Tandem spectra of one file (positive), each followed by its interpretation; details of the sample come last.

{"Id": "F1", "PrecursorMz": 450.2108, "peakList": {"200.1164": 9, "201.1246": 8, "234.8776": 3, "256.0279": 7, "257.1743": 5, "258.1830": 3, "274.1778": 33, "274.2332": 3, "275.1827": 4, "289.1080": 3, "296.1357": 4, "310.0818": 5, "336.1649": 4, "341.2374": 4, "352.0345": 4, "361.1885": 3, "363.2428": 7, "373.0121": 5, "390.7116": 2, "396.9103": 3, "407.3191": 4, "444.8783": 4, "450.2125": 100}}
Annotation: Ion formula probably C23H32NO8+. A better scan would help confirm this. It comes off at 134 s.

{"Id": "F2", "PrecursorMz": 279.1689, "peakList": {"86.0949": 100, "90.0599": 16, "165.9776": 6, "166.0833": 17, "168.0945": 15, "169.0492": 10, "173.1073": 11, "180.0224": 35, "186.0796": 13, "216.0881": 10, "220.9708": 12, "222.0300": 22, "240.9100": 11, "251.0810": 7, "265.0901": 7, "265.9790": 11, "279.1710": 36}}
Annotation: Ion formula probably C15H23N2O3+. A better scan would help confirm this. It comes off at 153 s.

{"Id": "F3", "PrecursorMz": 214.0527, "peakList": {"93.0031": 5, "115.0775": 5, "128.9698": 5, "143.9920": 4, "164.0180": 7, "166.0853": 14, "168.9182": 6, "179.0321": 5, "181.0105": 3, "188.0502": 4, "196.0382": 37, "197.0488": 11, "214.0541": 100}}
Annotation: Composition C9H12NO3S+; not identified further. Possibly formed in the source. It comes off at 156 s.

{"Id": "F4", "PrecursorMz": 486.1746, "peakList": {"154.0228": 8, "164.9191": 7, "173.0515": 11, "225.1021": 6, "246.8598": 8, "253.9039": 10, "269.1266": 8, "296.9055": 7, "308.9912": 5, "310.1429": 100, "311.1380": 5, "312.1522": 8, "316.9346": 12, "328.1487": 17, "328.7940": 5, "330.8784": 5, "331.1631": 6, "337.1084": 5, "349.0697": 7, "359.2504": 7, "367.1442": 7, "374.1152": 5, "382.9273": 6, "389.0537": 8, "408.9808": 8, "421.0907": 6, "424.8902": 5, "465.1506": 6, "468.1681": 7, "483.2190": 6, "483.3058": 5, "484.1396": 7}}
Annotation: C23H29NNaO9+; most likely C23H29NO9 as [M+Na]+. No structure assigned. Class: Organooxygen compounds. Another ion of the same compound would help confirm this. It comes off at 182 s.
Assigned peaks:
310.1429: C19H20NO3+
349.0697: C20H13O6+

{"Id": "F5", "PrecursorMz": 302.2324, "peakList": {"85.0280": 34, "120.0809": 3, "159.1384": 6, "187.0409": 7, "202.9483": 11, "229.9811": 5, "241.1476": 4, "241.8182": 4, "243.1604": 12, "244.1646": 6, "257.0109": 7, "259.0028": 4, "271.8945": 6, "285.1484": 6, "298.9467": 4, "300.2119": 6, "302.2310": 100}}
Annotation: Composition C16H32NO4+; not identified further. It comes off at 192 s.

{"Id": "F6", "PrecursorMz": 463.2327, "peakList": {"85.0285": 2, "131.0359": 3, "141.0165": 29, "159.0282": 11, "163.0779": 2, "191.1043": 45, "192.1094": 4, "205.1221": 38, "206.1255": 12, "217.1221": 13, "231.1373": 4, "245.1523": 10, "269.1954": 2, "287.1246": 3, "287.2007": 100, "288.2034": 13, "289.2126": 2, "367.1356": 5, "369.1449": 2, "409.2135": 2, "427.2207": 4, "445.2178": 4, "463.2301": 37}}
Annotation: Ion formula probably C25H35O8+. A better scan would help confirm this. It comes off at 228 s.
Assigned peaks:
159.0282: C6H7O5+
205.1221: C13H17O2+
217.1221: C14H17O2+
231.1373: C15H19O2+
245.1523: C16H21O2+
287.2007: C19H27O2+
463.2301: C25H35O8+ (precursor)

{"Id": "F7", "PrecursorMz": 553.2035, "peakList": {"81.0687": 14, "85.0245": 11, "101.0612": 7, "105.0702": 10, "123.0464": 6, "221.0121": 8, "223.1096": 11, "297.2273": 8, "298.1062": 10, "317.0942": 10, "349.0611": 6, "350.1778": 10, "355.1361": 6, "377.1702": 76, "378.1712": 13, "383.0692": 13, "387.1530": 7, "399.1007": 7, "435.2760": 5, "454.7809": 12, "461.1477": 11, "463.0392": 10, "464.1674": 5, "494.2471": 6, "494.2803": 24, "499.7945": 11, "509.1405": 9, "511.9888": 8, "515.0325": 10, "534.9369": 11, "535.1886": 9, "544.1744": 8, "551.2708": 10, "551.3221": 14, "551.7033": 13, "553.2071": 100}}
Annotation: Mass differences fit C6H8O6 to 377.1702. Small ions: 105.0702 C8H9+. It comes off at 228 s.

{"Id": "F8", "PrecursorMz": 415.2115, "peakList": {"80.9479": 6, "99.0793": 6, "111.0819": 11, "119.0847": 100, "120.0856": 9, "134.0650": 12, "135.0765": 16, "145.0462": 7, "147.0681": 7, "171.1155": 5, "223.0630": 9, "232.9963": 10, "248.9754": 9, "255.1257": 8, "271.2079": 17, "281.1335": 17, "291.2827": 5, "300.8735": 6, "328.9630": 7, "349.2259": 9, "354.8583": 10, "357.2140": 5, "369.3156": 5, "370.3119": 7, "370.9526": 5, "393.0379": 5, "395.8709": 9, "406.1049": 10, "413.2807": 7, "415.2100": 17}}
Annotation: Ion formula probably C24H31O6+. It comes off at 243 s.
Assigned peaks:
99.0793: C6H11O+
119.0847: C9H11+
171.1155: C13H15+
415.2100: C24H31O6+ (precursor)

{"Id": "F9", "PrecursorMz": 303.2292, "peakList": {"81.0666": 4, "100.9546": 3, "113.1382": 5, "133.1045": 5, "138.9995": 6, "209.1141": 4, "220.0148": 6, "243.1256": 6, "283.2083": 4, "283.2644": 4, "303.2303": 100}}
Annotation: Ion formula probably C18H32NaO2+. Another ion of the same compound would help confirm this. It comes off at 315 s.

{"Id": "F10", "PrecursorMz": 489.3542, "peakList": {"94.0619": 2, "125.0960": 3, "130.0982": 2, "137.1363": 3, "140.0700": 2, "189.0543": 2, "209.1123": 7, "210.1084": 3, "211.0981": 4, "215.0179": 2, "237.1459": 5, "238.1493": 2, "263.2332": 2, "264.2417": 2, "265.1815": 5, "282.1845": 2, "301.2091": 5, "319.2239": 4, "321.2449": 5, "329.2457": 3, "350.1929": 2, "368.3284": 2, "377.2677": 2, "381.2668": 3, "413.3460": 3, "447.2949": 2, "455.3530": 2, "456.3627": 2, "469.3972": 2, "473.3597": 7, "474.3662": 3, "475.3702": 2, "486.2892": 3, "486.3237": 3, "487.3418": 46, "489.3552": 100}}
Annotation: Ion formula probably C28H50NaO5+. Another ion of the same compound would help confirm this. It comes off at 316 s.

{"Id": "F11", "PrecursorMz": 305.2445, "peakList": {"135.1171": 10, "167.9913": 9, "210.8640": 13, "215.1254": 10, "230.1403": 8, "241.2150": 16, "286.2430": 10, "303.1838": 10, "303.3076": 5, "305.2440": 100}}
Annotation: Composition C18H34NaO2+; not identified further. Another ion of the same compound would help confirm this. It comes off at 329 s.

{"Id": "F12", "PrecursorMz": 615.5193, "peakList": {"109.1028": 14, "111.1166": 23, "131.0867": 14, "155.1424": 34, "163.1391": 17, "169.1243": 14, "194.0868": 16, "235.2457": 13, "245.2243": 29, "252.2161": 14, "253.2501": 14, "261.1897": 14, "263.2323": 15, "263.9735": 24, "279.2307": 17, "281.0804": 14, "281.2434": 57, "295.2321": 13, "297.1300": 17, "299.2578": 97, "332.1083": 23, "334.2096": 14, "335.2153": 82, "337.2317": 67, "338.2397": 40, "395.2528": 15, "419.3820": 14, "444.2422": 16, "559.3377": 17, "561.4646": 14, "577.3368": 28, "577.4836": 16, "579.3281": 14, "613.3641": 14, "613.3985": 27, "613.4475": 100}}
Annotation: Small ions: 155.1424 C10H19O+, 111.1166 C8H15+. It comes off at 339 s.

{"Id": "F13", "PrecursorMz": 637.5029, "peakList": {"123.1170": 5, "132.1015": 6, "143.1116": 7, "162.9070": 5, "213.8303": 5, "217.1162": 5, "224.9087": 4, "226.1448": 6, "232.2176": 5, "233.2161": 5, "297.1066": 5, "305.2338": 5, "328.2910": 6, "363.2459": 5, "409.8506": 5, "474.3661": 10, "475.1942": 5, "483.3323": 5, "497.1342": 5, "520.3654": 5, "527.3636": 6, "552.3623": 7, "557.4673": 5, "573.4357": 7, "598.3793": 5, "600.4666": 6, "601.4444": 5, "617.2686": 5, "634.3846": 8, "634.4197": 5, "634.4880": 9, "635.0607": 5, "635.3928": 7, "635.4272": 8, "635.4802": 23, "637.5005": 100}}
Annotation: Small ions: 132.1015 C6H14NO2+, 123.1170 C9H15+. It comes off at 340 s.

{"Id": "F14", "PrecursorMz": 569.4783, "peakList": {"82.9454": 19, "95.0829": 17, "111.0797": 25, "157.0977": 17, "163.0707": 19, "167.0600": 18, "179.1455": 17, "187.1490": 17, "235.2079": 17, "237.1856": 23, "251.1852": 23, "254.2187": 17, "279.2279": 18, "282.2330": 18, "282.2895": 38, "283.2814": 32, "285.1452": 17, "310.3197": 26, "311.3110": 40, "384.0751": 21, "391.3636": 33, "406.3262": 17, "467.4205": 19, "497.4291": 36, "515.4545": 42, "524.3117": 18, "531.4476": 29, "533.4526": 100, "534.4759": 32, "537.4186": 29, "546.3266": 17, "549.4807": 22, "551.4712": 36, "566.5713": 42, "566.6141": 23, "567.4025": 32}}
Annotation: Ion formula probably C34H65O6+. A better scan would help confirm this. It comes off at 341 s.

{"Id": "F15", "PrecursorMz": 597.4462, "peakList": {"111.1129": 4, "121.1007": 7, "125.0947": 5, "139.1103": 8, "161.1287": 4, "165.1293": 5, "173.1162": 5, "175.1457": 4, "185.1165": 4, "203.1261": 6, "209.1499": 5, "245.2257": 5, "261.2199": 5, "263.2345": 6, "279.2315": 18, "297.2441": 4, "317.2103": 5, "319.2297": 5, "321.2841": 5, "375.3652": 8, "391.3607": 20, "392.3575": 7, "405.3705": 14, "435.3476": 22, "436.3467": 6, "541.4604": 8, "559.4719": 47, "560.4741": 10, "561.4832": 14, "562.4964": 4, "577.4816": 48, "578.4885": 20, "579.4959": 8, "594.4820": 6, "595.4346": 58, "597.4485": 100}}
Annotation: Small ions: 161.1287 C7H17N2O2+, 121.1007 C9H13+. It comes off at 348 s.

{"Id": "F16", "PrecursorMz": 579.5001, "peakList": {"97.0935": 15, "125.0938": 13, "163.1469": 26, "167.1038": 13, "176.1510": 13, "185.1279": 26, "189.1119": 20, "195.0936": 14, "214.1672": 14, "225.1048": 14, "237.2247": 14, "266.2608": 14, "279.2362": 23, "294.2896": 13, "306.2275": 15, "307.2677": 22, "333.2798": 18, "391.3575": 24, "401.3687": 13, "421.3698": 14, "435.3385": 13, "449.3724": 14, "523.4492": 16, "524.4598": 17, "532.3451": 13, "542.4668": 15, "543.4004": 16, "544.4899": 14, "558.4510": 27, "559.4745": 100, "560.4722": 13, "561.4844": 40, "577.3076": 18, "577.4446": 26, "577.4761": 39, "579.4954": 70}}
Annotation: Ion formula probably C36H67O5+. A better scan would help confirm this. Some main peaks are unassigned, so the spectrum may be mixed. It comes off at 352 s.

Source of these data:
Sample origin: Homo sapiens
Instrument: maXis
Preparation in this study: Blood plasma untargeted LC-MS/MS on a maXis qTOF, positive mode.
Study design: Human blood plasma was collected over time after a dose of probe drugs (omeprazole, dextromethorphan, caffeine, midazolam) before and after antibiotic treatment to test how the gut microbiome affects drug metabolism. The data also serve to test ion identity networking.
Material: blood plasma
Method: LC-MS/MS positive mode maXis
Treatment: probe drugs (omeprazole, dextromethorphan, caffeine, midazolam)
Clinical group: before antibiotics
Time: 120 min after dosing
Study: INN - Drug Metabolism Blood
